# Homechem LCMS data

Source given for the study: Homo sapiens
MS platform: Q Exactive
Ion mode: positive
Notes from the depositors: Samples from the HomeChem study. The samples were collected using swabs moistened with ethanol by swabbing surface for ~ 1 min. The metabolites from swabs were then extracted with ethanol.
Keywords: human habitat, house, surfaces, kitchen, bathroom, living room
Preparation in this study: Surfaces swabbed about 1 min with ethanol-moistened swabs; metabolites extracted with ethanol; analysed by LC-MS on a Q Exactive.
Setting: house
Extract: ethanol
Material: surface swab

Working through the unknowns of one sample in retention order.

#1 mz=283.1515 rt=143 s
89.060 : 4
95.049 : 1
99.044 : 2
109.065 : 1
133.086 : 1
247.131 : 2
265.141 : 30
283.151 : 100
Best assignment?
C13H24NaO5+; most likely C13H24O5 as [M+Na]+. No structure assigned.
Annotated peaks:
m/z 283.151 C13H24NaO5+ (precursor)
m/z 265.141 C13H22NaO4+
m/z 133.086 C6H13O3+
m/z 109.065 C7H9O+
m/z 99.044 C5H7O2+
m/z 95.049 C6H7O+
m/z 89.060 C4H9O2+

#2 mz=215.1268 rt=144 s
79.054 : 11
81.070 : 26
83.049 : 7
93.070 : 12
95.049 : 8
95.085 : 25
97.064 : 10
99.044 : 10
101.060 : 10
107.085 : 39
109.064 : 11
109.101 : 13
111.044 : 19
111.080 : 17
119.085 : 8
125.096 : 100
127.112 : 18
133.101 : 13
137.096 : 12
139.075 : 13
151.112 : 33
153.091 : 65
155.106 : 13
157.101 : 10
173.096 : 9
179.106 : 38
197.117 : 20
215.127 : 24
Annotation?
C11H19O4+; most likely C11H18O4 as [M+H]+. No structure assigned.
Candidates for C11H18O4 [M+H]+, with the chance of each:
Cladosporitide A, CCC1CCC2OC3CC(O)C2(O)C1O3: 9%
Citreoviral, CC(C=O)=CC1(C)OC(C)C(C)(O)C1O: 3%
none of these: 88%
Annotated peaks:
m/z 215.127 C11H19O4+ (precursor)
m/z 197.117 C11H17O3+
m/z 179.106 C11H15O2+
m/z 155.106 C9H15O2+
m/z 153.091 C9H13O2+
m/z 151.112 C10H15O+
m/z 139.075 C8H11O2+
m/z 137.096 C9H13O+
m/z 133.101 C10H13+
m/z 127.112 C8H15O+
m/z 119.085 C9H11+
m/z 111.080 C7H11O+
m/z 111.044 C6H7O2+
m/z 109.101 C8H13+
m/z 109.064 C7H9O+
m/z 107.085 C8H11+
m/z 101.060 C5H9O2+
m/z 99.044 C5H7O2+
m/z 97.064 C6H9O+
m/z 95.085 C7H11+
m/z 95.049 C6H7O+
m/z 93.070 C7H9+
m/z 83.049 C5H7O+
m/z 81.070 C6H9+
m/z 79.054 C6H7+

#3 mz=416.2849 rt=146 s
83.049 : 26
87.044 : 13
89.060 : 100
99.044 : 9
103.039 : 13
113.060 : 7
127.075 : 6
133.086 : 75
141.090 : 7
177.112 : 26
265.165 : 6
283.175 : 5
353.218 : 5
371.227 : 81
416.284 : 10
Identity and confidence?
C18H42NO9+; most likely C18H38O9 as [M+NH4]+. No structure assigned. Class: Organooxygen compounds.
Candidates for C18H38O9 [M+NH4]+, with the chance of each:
3,6,9,12,15,18,21,24-octaoxahexacosan-1-ol, CCOCCOCCOCCOCCOCCOCCOCCOCCO: 41%
none of these: 59%
Annotated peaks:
m/z 416.284 C18H42NO9+ (precursor)
m/z 371.227 C16H35O9+
m/z 353.218 C16H33O8+
m/z 283.175 C12H27O7+
m/z 177.112 C8H17O4+
m/z 141.090 C8H13O2+
m/z 133.086 C6H13O3+
m/z 127.075 C7H11O2+
m/z 113.060 C6H9O2+
m/z 103.039 C4H7O3+
m/z 99.044 C5H7O2+
m/z 89.060 C4H9O2+
m/z 87.044 C4H7O2+
m/z 83.049 C5H7O+
